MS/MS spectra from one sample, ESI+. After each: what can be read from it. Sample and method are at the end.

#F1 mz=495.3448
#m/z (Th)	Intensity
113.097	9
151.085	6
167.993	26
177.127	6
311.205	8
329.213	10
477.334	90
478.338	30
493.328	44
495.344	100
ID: Ion C30H48NaO4+, likely [M+Na]+ of C30H48O4; structure open. RT = 14.1 min

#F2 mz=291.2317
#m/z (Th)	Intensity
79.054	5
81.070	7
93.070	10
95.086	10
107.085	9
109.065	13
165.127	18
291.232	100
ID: [M+H]+ of C19H30O2; best candidate, uncertain: androst-5-en-3beta,17beta-diol, CC12CCC(O)CC1=CCC1C2CCC2(C)C(O)CCC12. RT = 14.7 min.
Candidates for C19H30O2 [M+H]+, with the chance of each: 0.53 androst-5-en-3beta,17beta-diol, CC12CCC(O)CC1=CCC1C2CCC2(C)C(O)CCC12; 0.24 4-Androstenediol, CC12CCC(O)C=C1CCC1C2CCC2(C)C(O)CCC12; 0.05 CC12CCC(O)CC1=CCC1C2CCC2(C)CCCC12O; 0.18 something else

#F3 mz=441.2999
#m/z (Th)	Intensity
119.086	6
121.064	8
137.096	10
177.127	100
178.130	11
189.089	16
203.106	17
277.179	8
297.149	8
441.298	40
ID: Ion C28H41O4+, likely [M+H]+ of C28H40O4; structure open. RT = 14.5 min

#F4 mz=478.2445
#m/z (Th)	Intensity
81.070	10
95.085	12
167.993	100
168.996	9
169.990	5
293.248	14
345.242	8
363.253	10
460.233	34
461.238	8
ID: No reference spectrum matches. No confident formula. Losses from the precursor: H2O to 460.233. Fragments with one fitting formula: 95.085 C7H11+, 81.070 C6H9+. RT = 14.0 min

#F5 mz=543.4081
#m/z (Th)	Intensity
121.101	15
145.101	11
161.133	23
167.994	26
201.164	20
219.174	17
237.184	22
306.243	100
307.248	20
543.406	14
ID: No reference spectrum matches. No confident formula. Fragments with one fitting formula: 161.133 C12H17+, 145.101 C11H13+, 121.101 C9H13+. RT = 14.8 min

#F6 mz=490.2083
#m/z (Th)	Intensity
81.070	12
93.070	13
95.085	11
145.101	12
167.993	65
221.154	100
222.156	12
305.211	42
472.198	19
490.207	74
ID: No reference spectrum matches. No confident formula. Losses from the precursor: H2O to 472.198. Fragments with one fitting formula: 145.101 C11H13+, 93.070 C7H9+, 81.070 C6H9+. RT = 13.9 min

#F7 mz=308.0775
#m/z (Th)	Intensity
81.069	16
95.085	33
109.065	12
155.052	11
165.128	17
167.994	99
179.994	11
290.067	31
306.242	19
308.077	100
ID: Ion formula probably C15H18NO2S2+. RT = 13.8 min

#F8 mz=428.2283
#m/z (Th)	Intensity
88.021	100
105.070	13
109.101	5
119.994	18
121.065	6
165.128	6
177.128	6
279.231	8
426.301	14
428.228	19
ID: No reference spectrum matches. Tentative formulas, best first: C22H38NO3S2+, score 0.08. Fragments with one fitting formula: 121.065 C8H9O+, 109.101 C8H13+, 105.070 C8H9+. RT = 14.7 min

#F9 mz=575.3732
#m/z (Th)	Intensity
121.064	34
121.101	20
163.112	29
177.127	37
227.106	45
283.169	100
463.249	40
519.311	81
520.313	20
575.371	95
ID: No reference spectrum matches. Tentative formulas, best first: C37H51O5+, score 0.49. Losses from the precursor: C4H8 to 519.311. Fragments with one fitting formula: 163.112 C11H15O+, 121.101 C9H13+. RT = 14.8 min

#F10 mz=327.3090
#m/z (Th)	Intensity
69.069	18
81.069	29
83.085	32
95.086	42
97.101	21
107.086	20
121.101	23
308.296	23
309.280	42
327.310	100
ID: Ion formula probably C20H40NO2+. What was isolated is the M+1 isotope of that ion. RT = 14.1 min

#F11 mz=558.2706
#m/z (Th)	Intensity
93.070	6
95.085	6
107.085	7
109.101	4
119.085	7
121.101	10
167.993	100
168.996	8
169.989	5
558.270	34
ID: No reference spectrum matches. No confident formula. Fragments with one fitting formula: 121.101 C9H13+, 119.085 C9H11+, 107.085 C8H11+. RT = 14.8 min

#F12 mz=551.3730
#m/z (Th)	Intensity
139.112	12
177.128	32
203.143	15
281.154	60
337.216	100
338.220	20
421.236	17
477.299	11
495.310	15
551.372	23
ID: Ion formula probably C35H51O5+. RT = 14.6 min

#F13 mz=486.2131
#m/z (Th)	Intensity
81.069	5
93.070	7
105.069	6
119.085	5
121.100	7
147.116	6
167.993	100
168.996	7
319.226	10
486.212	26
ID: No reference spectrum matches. No confident formula. Fragments with one fitting formula: 121.100 C9H13+, 105.069 C8H9+, 93.070 C7H9+. RT = 14.4 min

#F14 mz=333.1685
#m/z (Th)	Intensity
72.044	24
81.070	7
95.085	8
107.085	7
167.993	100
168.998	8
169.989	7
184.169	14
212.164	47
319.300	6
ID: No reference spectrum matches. No confident formula. Fragments with one fitting formula: 95.085 C7H11+, 81.070 C6H9+, 72.044 C3H6NO+. RT = 13.8 min

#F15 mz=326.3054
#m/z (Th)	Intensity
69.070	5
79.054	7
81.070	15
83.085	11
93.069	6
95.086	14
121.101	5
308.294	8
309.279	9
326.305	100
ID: A weak lead: NAE 18:1, C20H39NO2, [M+H]+. RT = 14.0 min

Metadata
Organism or sample type: Burkholderia cenocepacia
Acquired on: impact II
Medium: M9 minimal medium
Strain: J2315
Extract: C18 SPE
Method: positive mode, impact II
Data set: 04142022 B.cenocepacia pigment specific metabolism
